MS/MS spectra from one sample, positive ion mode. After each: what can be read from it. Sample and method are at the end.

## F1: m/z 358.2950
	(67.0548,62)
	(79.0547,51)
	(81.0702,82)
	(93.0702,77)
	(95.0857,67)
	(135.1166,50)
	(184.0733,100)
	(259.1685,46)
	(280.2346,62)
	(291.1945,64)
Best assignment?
By mass alone: 95.0857 C7H11+, 93.0702 C7H9+, 81.0702 C6H9+, 79.0547 C6H7+, 67.0548 C5H7+. No confident formula. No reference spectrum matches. RT = 429 s

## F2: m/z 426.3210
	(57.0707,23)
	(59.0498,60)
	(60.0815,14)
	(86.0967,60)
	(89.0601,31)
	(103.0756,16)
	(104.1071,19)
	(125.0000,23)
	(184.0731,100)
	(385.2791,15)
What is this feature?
By mass alone: 104.1071 C5H14NO+, 89.0601 C4H9O2+, 86.0967 C5H12N+, 60.0815 C3H10N+, 59.0498 C3H7O+, 57.0707 C4H9+. Often a marker: 104.1071 (choline), 89.0601 (polyethylene glycol unit); isomers are possible. No confident formula. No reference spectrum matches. RT = 429 s

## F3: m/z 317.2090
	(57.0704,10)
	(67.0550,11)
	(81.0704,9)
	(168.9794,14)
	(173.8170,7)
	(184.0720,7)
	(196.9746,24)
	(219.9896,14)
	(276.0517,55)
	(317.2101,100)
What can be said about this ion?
Best ion formula, uncertain: C18H30NaO3+. RT = 429 s

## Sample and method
Species: Papio
Acquired on: Q Exactive
Preparation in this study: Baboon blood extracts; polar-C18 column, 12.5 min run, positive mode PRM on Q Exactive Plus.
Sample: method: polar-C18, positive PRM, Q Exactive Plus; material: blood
Dataset: Massive UTEP BB Pos PRM 04192019
